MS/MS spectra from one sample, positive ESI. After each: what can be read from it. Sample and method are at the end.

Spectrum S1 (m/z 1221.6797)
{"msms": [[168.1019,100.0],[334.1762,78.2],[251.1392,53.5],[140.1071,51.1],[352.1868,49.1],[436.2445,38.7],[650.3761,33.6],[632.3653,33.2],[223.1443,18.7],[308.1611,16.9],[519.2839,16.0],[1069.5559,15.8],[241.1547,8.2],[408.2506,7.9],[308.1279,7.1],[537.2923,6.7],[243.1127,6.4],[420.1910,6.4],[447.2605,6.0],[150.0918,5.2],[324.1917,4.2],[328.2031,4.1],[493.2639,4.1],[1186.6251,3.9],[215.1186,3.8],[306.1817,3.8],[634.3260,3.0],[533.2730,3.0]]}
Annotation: By mass alone: 150.0918 C9H12NO+, 140.1071 C8H14NO+. RT = 326 s

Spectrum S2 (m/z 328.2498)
{"msms": [[275.2005,100.0,"C18H27O2+"],[121.1014,55.6,"C9H13+"],[133.1013,38.1,"C10H13+"],[93.0704,37.4,"C7H9+"],[95.0860,36.2,"C7H11+"],[81.0704,35.1,"C6H9+"],[153.0910,34.4,"C9H13O2+"],[91.0547,33.0,"C7H7+"],[257.1898,31.9,"C18H25O+"],[135.1168,28.8,"C10H15+"],[119.0857,28.6,"C9H11+"],[287.1615,28.0],[131.0856,27.9,"C10H11+"],[147.1168,27.7,"C11H15+"],[181.1223,27.7,"C11H17O2+"],[107.0859,27.1,"C8H11+"],[293.2107,26.9,"C18H29O3+"],[105.0702,24.1,"C8H9+"],[79.0548,23.7,"C6H7+"],[145.1013,22.3,"C11H13+"],[159.1168,21.7,"C12H15+"],[173.1325,21.7,"C13H17+"],[157.1011,20.8,"C12H13+"],[139.1118,19.1,"C9H15O+"],[175.1118,18.2,"C12H15O+"],[135.0806,17.8,"C9H11O+"],[149.0961,17.6,"C10H13O+"],[95.0496,17.4,"C6H7O+"]]}
Annotation: Likely formula C18H30O4 ([M+NH4]+, ion C18H34NO4+). This scan alone may not settle the call. Confidence 0.79. RT = 331 s

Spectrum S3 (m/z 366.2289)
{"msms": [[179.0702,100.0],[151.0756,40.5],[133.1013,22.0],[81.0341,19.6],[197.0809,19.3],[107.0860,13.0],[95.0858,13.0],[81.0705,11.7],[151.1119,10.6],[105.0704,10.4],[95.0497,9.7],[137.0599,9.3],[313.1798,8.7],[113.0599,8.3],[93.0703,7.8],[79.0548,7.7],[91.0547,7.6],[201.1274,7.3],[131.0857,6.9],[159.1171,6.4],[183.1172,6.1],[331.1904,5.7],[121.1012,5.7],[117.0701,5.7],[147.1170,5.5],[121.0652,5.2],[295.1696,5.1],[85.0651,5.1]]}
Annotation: By mass alone: 159.1171 C12H15+, 151.1119 C10H15O+, 147.1170 C11H15+, 133.1013 C10H13+, 131.0857 C10H11+, 121.1012 C9H13+, 121.0652 C8H9O+, 117.0701 C9H9+, 113.0599 C6H9O2+, 107.0860 C8H11+, 105.0704 C8H9+, 95.0858 C7H11+, 95.0497 C6H7O+, 93.0703 C7H9+, 91.0547 C7H7+, 85.0651 C5H9O+, 81.0705 C6H9+, 81.0341 C5H5O+, 79.0548 C6H7+. Ranked ion formulas (unconfirmed): C20H32NO5+ (100% of fragment height). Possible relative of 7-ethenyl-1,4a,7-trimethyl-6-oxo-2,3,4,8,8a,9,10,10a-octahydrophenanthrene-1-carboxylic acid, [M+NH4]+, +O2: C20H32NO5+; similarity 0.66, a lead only. RT = 334 s

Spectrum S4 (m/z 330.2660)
{"msms": [[277.2160,100.0,"C18H29O2+"],[295.2264,48.6,"C18H31O3+"],[195.1379,42.3],[81.0704,30.6,"C6H9+"],[149.1325,27.2,"C11H17+"],[93.0703,24.9,"C7H9+"],[139.1117,24.0,"C9H15O+"],[95.0860,22.2,"C7H11+"],[173.1171,21.5,"C9H17O3+"],[155.1065,20.4,"C9H15O2+"],[109.1014,18.8,"C8H13+"],[135.1169,17.7,"C10H15+"],[161.1324,16.5,"C12H17+"],[121.1013,16.1,"C9H13+"],[151.1117,16.1,"C10H15O+"],[107.0858,16.1,"C8H11+"],[133.1012,15.7,"C10H13+"],[99.0809,13.8,"C6H11O+"],[147.1168,12.9,"C11H15+"],[159.1167,12.5,"C12H15+"],[259.2055,12.2,"C18H27O+"],[125.0963,12.2,"C8H13O+"],[83.0861,11.8,"C6H11+"],[119.0857,11.4,"C9H11+"],[79.0548,11.3,"C6H7+"],[189.1123,10.7,"C9H17O4+"],[163.1116,10.0,"C11H15O+"],[97.1016,9.7,"C7H13+"]]}
Annotation: Tentatively CCCCCC1OC1CC1OC1CCCCCCCC(=O)O or a related isomer (C18H32O4, [M+NH4]+). Confidence 0.51. RT = 337 s.
Structure candidates for C18H32O4 [M+NH4]+, most likely first: CCCCCC1OC1CC1OC1CCCCCCCC(=O)O: 41%; other: 59%

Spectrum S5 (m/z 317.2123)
{"msms": [[317.2113,100.0,"precursor"],[289.2524,44.6],[299.2010,38.6,"C20H27O2+"],[131.0856,38.4,"C10H11+"],[149.0961,33.1,"C10H13O+"],[121.1014,30.0,"C9H13+"],[93.0704,26.2,"C7H9+"],[117.0701,24.6,"C9H9+"],[79.0548,23.0,"C6H7+"],[81.0705,21.6,"C6H9+"],[107.0859,21.6,"C8H11+"],[91.0547,21.2,"C7H7+"],[119.0857,20.1,"C9H11+"],[105.0702,19.9,"C8H9+"],[177.0910,18.2,"C11H13O2+"],[133.1014,17.2,"C10H13+"],[147.1169,14.3,"C11H15+"],[109.1016,14.1,"C8H13+"],[281.1900,12.8,"C20H25O+"],[135.0807,12.7,"C9H11O+"],[145.1012,12.1,"C11H13+"],[95.0860,12.0,"C7H11+"],[159.0805,11.9,"C11H11O+"],[159.1171,11.4,"C12H15+"],[171.1165,11.0,"C13H15+"],[187.1481,9.6,"C14H19+"],[163.1118,9.3,"C11H15O+"],[161.0960,9.0,"C11H13O+"]]}
Annotation: Ion formula C20H29O3+; adduct and structure open. Confidence 1.00. RT = 339 s

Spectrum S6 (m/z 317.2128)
{"msms": [[317.2116,100.0,"precursor"],[299.2005,77.2,"C20H27O2+"],[81.0705,30.4,"C6H9+"],[87.0446,28.7,"C4H7O2+"],[131.0856,28.5,"C10H11+"],[117.0702,24.6,"C9H9+"],[115.0392,23.4,"C5H7O3+"],[119.0856,21.5,"C9H11+"],[93.0703,21.5,"C7H9+"],[91.0547,21.2,"C7H7+"],[133.1012,21.2,"C10H13+"],[281.1899,19.4,"C20H25O+"],[187.1483,18.9,"C14H19+"],[105.0703,18.7,"C8H9+"],[79.0549,18.3,"C6H7+"],[95.0859,16.6,"C7H11+"],[97.0653,15.9,"C6H9O+"],[121.1015,15.1,"C9H13+"],[147.1169,13.5,"C11H15+"],[145.1011,12.8,"C11H13+"],[203.1790,12.2,"C15H23+"],[169.1013,11.8,"C13H13+"],[107.0860,11.6,"C8H11+"],[149.0962,11.3,"C10H13O+"],[109.1015,10.4,"C8H13+"],[129.0700,10.4,"C10H9+"],[161.0965,9.7,"C11H13O+"],[183.1171,9.6,"C14H15+"]]}
Annotation: Tentative composition C20H29O3+. This scan alone may not settle the call. Confidence 0.90. RT = 345 s

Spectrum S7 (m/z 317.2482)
{"msms": [[317.2476,100.0,"precursor"],[299.2005,44.1],[131.0856,21.5,"C10H11+"],[143.0853,17.4,"C11H11+"],[119.0858,17.1,"C9H11+"],[93.0703,16.8,"C7H9+"],[117.0701,16.1,"C9H9+"],[105.0703,14.9,"C8H9+"],[81.0704,14.5,"C6H9+"],[145.1012,14.4,"C11H13+"],[281.1901,13.9],[133.1013,13.7,"C10H13+"],[271.2055,13.6,"C19H27O+"],[215.1430,13.5,"C15H19O+"],[91.0548,13.5,"C7H7+"],[129.0701,13.5,"C10H9+"],[95.0859,13.4,"C7H11+"],[183.1170,12.4],[197.1323,11.6],[163.1115,11.3,"C11H15O+"],[157.1012,11.2,"C12H13+"],[161.1326,10.9,"C12H17+"],[177.1277,10.8,"C12H17O+"],[245.1537,10.7,"C16H21O2+"],[201.1273,10.5,"C14H17O+"],[147.1167,10.3,"C11H15+"],[107.0859,10.1,"C8H11+"],[149.0962,10.0,"C10H13O+"]]}
Annotation: Ion formula C21H33O2+; adduct and structure open. Confidence 1.00. RT = 358 s

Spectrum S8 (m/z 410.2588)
{"msms": [[156.0325,100.0,"C3H10NO4S+"],[410.2575,30.6,"precursor"],[138.0220,29.2,"C3H8NO3S+"],[392.2467,14.3,"C19H38NO5S+"]]}
Annotation: Likely formula C19H39NO6S ([M+H]+, ion C19H40NO6S+). Confidence 0.81. RT = 363 s

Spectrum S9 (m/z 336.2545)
{"msms": [[175.1482,100.0,"C13H19+"],[119.0858,60.5,"C9H11+"],[133.1012,59.3,"C10H13+"],[301.2162,57.5,"C20H29O2+"],[95.0860,52.5,"C7H11+"],[131.0857,46.5,"C10H11+"],[91.0548,43.4,"C7H7+"],[81.0704,41.7,"C6H9+"],[93.0704,41.1,"C7H9+"],[105.0702,39.8,"C8H9+"],[159.1170,37.5,"C12H15+"],[145.1011,35.8,"C11H13+"],[117.0701,35.5,"C9H9+"],[173.1326,35.3,"C13H17+"],[121.1015,33.6,"C9H13+"],[147.1169,33.6,"C11H15+"],[135.1170,29.3,"C10H15+"],[107.0858,28.1,"C8H11+"],[109.1015,26.8,"C8H13+"],[189.1639,26.0,"C14H21+"],[79.0549,21.3,"C6H7+"],[101.0601,20.8,"C5H9O2+"],[111.0444,20.3,"C6H7O2+"],[149.1326,18.6,"C11H17+"],[171.1168,17.7,"C13H15+"],[265.1954,17.6,"C20H25+"],[161.1325,16.8,"C12H17+"],[157.1016,16.2,"C12H13+"]]}
Annotation: Likely formula C20H30O3 ([M+NH4]+, ion C20H34NO3+). Confidence 0.74. RT = 364 s

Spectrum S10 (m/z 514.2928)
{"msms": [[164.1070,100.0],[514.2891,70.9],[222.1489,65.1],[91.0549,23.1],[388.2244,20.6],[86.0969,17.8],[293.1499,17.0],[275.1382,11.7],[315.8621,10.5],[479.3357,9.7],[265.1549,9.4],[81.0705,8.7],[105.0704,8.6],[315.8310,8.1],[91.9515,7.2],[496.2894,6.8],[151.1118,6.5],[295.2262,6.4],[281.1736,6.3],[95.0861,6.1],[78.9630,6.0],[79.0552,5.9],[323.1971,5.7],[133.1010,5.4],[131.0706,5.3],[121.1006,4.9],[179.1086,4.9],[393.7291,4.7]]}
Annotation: By mass alone: 164.1070 C10H14NO+, 151.1118 C10H15O+, 133.1010 C10H13+, 131.0706 C6H11O3+, 105.0704 C8H9+, 95.0861 C7H11+, 91.0549 C7H7+, 86.0969 C5H12N+, 81.0705 C6H9+. Possible markers: 91.0549 (benzyl or tropylium), 86.0969 (leucine or isoleucine immonium). RT = 373 s

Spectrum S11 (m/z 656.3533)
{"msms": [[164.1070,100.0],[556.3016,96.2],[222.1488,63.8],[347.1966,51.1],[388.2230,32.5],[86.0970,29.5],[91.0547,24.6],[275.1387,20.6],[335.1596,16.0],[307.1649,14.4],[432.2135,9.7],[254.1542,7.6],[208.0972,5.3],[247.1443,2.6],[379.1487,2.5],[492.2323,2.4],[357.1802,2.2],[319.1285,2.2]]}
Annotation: By mass alone: 164.1070 C10H14NO+, 91.0547 C7H7+, 86.0970 C5H12N+. Possible markers: 91.0547 (benzyl or tropylium), 86.0970 (leucine or isoleucine immonium). RT = 382 s

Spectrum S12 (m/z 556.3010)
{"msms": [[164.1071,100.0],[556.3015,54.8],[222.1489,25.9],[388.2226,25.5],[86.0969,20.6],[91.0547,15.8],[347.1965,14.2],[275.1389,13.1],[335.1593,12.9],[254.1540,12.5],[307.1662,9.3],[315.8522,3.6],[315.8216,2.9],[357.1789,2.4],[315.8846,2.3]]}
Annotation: By mass alone: 164.1071 C10H14NO+, 91.0547 C7H7+, 86.0969 C5H12N+. Possible markers: 91.0547 (benzyl or tropylium), 86.0969 (leucine or isoleucine immonium). Ranked ion formulas (unconfirmed): C26H48NNaO8P+ (85% of fragment height). RT = 382 s

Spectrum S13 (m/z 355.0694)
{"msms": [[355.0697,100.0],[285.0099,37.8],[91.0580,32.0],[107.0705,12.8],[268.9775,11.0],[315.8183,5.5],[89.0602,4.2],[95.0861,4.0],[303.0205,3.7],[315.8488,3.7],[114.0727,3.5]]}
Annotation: By mass alone: 107.0705 C4H11O3+, 95.0861 C7H11+, 89.0602 C4H9O2+. RT = 399 s

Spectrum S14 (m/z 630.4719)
{"msms": [[275.2006,100.0,"C18H27O2+"],[293.2111,39.3,"C18H29O3+"],[107.0860,15.4,"C8H11+"],[595.4369,14.9,"C38H59O5+"],[577.4254,14.6,"C38H57O4+"],[119.0858,14.3,"C9H11+"],[81.0705,14.0,"C6H9+"],[257.1899,13.6,"C18H25O+"],[131.0857,13.2,"C10H11+"],[201.1638,13.1,"C15H21+"],[145.1013,13.1,"C11H13+"],[133.1012,13.0,"C10H13+"],[105.0703,12.8,"C8H9+"],[159.1167,12.0,"C12H15+"],[121.1015,12.0,"C9H13+"],[173.1324,11.9,"C13H17+"],[93.0705,10.9,"C7H9+"],[630.4700,10.8,"precursor"],[95.0859,10.4,"C7H11+"],[79.0549,9.7,"C6H7+"],[147.1168,9.5,"C11H15+"],[285.2201,8.9],[109.1016,8.2,"C8H13+"],[91.0546,8.1,"C7H7+"],[117.0701,7.9,"C9H9+"],[161.1322,7.8,"C12H17+"],[163.1116,7.6,"C11H15O+"],[135.1173,7.2,"C10H15+"]]}
Annotation: Tentative composition C38H64NO6+. Confidence 0.63. RT = 400 s

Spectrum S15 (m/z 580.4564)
{"msms": [[273.1847,100.0,"C18H25O2+"],[275.2003,57.5,"C18H27O2+"],[291.1953,54.8,"C18H27O3+"],[545.4210,48.9,"C34H57O5+"],[299.2005,37.1,"C20H27O2+"],[527.4093,33.4,"C34H55O4+"],[247.1691,29.4,"C16H23O2+"],[293.2103,27.4,"C18H29O3+"],[255.1740,26.1,"C18H23O+"],[121.1013,24.7,"C9H13+"],[81.0704,24.6,"C6H9+"],[147.1168,24.3,"C11H15+"],[159.1167,24.1,"C12H15+"],[145.1012,23.3,"C11H13+"],[133.1013,22.7,"C10H13+"],[131.0857,22.5,"C10H11+"],[175.1116,22.0,"C12H15O+"],[93.0703,21.9,"C7H9+"],[95.0860,21.7,"C7H11+"],[119.0857,20.5,"C9H11+"],[317.2101,20.4,"C20H29O3+"],[107.0857,19.3,"C8H11+"],[189.1272,19.1,"C13H17O+"],[149.0963,19.0,"C10H13O+"],[171.1167,18.8,"C13H15+"],[117.0701,18.4,"C9H9+"],[109.1015,17.5,"C8H13+"],[265.1796,17.1,"C16H25O3+"]]}
Annotation: Tentative composition C34H62NO6+. Confidence 0.61. RT = 404 s

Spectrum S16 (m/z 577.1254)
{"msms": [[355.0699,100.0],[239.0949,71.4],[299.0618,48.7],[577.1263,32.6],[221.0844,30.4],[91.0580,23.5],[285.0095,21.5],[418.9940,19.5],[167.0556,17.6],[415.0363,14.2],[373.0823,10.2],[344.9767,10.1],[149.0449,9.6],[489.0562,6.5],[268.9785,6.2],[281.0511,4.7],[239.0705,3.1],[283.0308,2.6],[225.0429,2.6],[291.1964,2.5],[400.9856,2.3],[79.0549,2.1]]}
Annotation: Reads as siloxane background ion. Confidence 0.95. RT = 413 s

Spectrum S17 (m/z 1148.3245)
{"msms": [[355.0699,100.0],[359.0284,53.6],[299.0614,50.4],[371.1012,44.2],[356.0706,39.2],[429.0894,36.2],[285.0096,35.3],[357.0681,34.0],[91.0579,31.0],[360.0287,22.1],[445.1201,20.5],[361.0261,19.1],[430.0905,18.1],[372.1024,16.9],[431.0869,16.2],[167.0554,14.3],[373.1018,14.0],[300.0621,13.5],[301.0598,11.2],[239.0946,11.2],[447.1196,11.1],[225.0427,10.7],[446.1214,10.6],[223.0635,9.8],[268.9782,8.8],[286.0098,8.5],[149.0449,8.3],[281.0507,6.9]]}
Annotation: Reads as siloxane background ion. Confidence 0.95. RT = 420 s

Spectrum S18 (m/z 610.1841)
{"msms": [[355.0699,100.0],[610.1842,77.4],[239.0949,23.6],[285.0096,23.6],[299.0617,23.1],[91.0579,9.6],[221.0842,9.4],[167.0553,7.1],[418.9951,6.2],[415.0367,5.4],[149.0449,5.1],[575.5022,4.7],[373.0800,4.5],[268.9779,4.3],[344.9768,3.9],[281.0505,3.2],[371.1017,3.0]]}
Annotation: Reads as siloxane background ion. Confidence 0.95. RT = 427 s

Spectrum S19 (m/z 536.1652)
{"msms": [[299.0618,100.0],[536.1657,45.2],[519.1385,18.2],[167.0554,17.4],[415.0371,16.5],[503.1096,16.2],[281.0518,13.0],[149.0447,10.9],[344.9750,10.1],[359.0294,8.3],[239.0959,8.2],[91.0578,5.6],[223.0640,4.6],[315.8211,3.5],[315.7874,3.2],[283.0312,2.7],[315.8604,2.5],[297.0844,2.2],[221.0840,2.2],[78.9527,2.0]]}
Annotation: Losses from the precursor: NH3 to 519.1385. By mass alone: 149.0447 C5H9O5+. RT = 431 s

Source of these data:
Organism: Rivularia
MS platform: Q Exactive
Study design: Native metabolomics screen of a marine Rivularia cyanobacteria extract and its fractions for chymotrypsin-binding protease inhibitors. Purified compounds and SPE fractions were analysed by LC-MS/MS.
Sample: method: metabolomics LC-MS/MS, positive mode, Q Exactive
Study: Native Metabolomics Protease Inhibitor Screening of Cyanobacteria Extracts
